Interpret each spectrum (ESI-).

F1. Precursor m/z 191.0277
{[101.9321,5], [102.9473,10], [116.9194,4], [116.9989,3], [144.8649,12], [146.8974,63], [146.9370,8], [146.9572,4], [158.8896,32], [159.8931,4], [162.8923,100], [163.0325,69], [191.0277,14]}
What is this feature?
Likely inorganic or metal-containing ion. The spectrum may be mixed. Eluted at 1093 s. CE 21.5.

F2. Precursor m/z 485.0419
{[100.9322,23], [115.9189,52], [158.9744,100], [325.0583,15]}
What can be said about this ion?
Likely inorganic or metal-containing ion. Eluted at 1099 s. CE 21.5.

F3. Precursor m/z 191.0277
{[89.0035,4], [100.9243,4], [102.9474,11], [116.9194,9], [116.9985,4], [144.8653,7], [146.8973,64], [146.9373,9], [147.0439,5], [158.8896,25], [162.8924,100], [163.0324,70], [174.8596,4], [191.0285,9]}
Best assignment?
Likely inorganic or metal-containing ion. The spectrum may be mixed. Eluted at 1134 s. CE 21.5.

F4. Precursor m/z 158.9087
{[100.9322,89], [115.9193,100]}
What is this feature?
Likely inorganic or metal-containing ion. The spectrum may be mixed. Eluted at 1136 s. CE 21.5.

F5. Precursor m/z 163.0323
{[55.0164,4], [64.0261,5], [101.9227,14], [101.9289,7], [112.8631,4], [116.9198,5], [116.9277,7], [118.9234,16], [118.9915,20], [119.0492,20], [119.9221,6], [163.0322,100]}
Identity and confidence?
Likely inorganic or metal-containing ion. The spectrum may be mixed. Eluted at 1141 s. CE 21.5.

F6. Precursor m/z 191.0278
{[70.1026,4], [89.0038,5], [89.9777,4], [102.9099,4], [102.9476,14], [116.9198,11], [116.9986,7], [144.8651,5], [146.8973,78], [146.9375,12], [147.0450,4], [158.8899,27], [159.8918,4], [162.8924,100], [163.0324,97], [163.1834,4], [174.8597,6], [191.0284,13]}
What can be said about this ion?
Likely inorganic or metal-containing ion. The spectrum may be mixed. Eluted at 1174 s. CE 21.5.

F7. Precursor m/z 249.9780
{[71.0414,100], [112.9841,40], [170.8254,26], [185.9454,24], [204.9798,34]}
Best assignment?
Likely inorganic or metal-containing ion. Eluted at 1224 s. CE 21.5.

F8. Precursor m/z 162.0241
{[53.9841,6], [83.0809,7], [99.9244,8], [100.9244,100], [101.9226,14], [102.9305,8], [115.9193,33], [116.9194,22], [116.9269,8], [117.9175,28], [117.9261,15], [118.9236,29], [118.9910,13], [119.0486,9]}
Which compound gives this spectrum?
Likely inorganic or metal-containing ion. The spectrum may be mixed. Eluted at 1232 s. CE 21.5.

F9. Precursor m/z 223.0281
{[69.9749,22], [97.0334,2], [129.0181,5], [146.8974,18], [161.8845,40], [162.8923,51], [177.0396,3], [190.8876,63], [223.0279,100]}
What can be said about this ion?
Likely inorganic or metal-containing ion. The spectrum may be mixed. Eluted at 1244 s. CE 21.5.

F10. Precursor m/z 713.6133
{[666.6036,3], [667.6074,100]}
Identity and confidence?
Ion formula C42H82NO7-; adduct and structure open. What was isolated is the M+1 isotope of that ion. Eluted at 1246 s. CE 21.5.

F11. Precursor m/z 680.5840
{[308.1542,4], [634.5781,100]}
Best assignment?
Best ion formula, uncertain: C41H78NO6-. Eluted at 1257 s. CE 21.5.
Assigned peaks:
- 634.5781 C40H76NO4- (loss of CH2O2)

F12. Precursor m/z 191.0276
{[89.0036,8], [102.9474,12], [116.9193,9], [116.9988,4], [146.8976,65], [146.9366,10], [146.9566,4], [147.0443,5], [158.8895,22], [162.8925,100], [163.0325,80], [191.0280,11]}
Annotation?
Likely inorganic or metal-containing ion. The spectrum may be mixed. Eluted at 1257 s. CE 21.5.

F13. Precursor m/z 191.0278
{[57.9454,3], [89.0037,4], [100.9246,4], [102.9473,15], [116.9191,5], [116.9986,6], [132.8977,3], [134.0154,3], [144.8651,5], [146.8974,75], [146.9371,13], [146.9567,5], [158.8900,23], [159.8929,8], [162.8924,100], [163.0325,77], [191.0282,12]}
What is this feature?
Likely inorganic or metal-containing ion. The spectrum may be mixed. Eluted at 1282 s. CE 21.5.

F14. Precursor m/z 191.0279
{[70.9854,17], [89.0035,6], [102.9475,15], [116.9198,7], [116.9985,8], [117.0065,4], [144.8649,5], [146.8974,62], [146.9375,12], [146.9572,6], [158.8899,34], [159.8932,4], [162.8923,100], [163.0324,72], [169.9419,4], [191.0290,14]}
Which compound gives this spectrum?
Likely inorganic or metal-containing ion. The spectrum may be mixed. Eluted at 1318 s. CE 21.5.

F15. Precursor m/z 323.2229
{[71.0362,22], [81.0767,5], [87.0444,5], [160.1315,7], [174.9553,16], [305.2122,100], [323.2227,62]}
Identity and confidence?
Best ion formula, uncertain: C19H31O4-. Eluted at 1330 s. CE 21.5.
Assigned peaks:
- 323.2227 C19H31O4- precursor
- 305.2122 C19H29O3- (loss of H2O)
- 87.0444 C4H7O2-

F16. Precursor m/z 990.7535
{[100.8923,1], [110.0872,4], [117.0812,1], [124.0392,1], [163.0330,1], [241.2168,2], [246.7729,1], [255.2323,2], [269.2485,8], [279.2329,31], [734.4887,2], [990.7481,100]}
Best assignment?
C58H105NO9P-; most likely C58H106NO9P as [M-H]-. No structure assigned. Class: Glycerophospholipids. Eluted at 1396 s. CE 21.5.
Structure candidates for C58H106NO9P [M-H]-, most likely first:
- CCCCCC=CCC=CCCCCCCCC(=O)NCCOP(=O)(O)OCC(COC(=O)CCCCCCCCCCCCCCCC)OC(=O)CCCCCCCC=CCC=CCCCCC (0.30)
- CCCCCC=CCC=CCCCCCCCC(=O)NCCOP(=O)(O)OCC(COC(=O)CCCCCCCC=CCC=CCCCCC)OC(=O)CCCCCCCCCCCCCCCC (0.20)
- other (0.50)
Assigned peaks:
- 990.7481 C58H105NO9P- precursor
- 279.2329 C18H31O2-
- 269.2485 C17H33O2-
- 255.2323 C16H31O2-
- 241.2168 C15H29O2-

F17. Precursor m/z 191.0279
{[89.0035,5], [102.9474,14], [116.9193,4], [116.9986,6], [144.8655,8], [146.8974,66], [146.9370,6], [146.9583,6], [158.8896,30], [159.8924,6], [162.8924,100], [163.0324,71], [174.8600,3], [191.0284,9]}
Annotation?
Likely inorganic or metal-containing ion. The spectrum may be mixed. Eluted at 1399 s. CE 21.5.

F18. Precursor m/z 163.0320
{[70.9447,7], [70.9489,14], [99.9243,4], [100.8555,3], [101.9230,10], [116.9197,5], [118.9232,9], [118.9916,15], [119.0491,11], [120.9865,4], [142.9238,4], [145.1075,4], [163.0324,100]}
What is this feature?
Likely inorganic or metal-containing ion. The spectrum may be mixed. Eluted at 1402 s. CE 21.5.

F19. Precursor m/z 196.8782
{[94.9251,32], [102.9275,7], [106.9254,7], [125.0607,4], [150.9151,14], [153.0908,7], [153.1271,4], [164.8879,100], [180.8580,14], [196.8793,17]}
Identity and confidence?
Likely inorganic or metal-containing ion. The spectrum may be mixed. Eluted at 1471 s. CE 21.5.

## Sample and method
Species: Solanum lycopersicum
MS platform: Thermo Q Exactive Plus Orbitrap
Strain: Moneymaker
Method: C30 reversed phase, negative mode
Treatment: control (no waterlogging)
Material: roots
Extract: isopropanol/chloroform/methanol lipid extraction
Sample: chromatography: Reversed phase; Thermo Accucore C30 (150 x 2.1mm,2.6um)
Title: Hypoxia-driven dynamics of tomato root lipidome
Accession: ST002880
